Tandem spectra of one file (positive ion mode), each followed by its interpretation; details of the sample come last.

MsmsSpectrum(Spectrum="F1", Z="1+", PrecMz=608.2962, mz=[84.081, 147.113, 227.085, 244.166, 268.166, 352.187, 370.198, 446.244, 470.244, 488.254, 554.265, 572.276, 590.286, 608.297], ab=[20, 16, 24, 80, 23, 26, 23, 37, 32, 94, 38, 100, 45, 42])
Ion C25H46N5O10S+, likely [M+H]+ of C25H45N5O10S; structure open. Retention 3.9 min.

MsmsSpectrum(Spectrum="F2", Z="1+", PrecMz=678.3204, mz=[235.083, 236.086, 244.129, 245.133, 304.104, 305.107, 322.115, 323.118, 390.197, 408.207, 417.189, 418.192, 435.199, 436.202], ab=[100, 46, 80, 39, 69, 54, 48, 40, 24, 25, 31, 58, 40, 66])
Ion C29H44N9O10+, likely [M+H]+ of C29H43N9O10; structure open. Retention 4.0 min.

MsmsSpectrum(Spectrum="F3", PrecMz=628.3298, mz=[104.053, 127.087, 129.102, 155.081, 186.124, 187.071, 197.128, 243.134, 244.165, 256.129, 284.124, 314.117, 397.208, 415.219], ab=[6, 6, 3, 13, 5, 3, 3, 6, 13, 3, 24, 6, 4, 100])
Ion C27H46N7O10+, likely [M+H]+ of C27H45N7O10; structure open. This scan alone may not settle the call. Retention 4.0 min.

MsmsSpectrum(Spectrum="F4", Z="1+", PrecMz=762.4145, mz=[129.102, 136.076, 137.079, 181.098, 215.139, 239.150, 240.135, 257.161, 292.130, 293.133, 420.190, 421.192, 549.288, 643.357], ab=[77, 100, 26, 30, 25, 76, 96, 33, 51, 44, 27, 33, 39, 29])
Ion C35H56N9O10+, likely [M+H]+ of C35H55N9O10; structure open. Likely class: Polypeptides. Retention 4.0 min.
Candidates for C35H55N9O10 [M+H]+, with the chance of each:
- 21% CC(C)C(NC(=O)C1CCCN1C(=O)C(CCCCN)NC(=O)C(CCC(N)=O)NC(=O)C(CCC(N)=O)NC(=O)C(N)Cc1ccc(O)cc1)C(=O)O (in silico)
- 79% something else

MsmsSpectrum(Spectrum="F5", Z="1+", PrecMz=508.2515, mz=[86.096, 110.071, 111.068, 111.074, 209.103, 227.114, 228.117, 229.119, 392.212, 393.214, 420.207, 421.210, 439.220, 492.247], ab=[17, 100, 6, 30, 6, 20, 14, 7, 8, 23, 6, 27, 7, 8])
Ion C22H34N7O7+, likely [M+H]+ of C22H33N7O7; structure open. Retention 4.0 min.

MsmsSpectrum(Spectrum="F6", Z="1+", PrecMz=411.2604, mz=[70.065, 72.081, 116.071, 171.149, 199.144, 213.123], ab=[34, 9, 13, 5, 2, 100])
[M+H]+ of C20H34N4O5; probably CC(C)C(N)C(=O)NC(C(=O)N1CCCC1C(=O)N1CCCC1C(=O)O)C(C)C or a near isomer. Likely class: Polypeptides. Retention 4.0 min.
Candidates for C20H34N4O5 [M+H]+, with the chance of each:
- 76% CC(C)C(N)C(=O)NC(C(=O)N1CCCC1C(=O)N1CCCC1C(=O)O)C(C)C
- 24% something else

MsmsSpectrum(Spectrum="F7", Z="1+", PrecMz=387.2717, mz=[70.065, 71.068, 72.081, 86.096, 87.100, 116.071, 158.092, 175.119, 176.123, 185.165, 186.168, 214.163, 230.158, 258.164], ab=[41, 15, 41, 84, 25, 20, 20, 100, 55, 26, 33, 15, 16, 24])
[M+H]+ of C17H34N6O4; a weak lead is valylleucylarginine, CC(C)CC(NC(=O)C(N)C(C)C)C(=O)NC(CCCN=C(N)N)C(=O)O or something close to it. Retention 4.0 min.
Candidates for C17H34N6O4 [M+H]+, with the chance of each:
- 16% VIR, CCC(C)C(NC(=O)C(N)C(C)C)C(=O)NC(CCCN=C(N)N)C(=O)O
- 6% valylleucylarginine, CC(C)CC(NC(=O)C(N)C(C)C)C(=O)NC(CCCN=C(N)N)C(=O)O
- 78% something else

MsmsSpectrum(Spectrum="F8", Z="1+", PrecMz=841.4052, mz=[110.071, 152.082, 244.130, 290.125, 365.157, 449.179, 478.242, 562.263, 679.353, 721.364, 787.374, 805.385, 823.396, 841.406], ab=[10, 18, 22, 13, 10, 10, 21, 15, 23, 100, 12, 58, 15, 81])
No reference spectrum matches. No confident formula. Losses from the precursor: H2O to 823.396, 2 H2O to 805.385, 3 H2O to 787.374, C6H10O5 to 679.353. By mass alone: 152.082 C7H10N3O+, 110.071 C5H8N3+. Retention 4.1 min.

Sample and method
Instrument: Orbitrap Fusion Lumos
Preparation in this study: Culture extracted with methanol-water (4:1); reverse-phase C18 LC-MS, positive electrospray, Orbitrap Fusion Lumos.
Run details: material: culture; treatment: cholic acid and deoxycholic acid without GR-7; extract: methanol-water (4:1); method: C18 reverse phase, positive ESI, Orbitrap Fusion Lumos; run type: medium control
Title: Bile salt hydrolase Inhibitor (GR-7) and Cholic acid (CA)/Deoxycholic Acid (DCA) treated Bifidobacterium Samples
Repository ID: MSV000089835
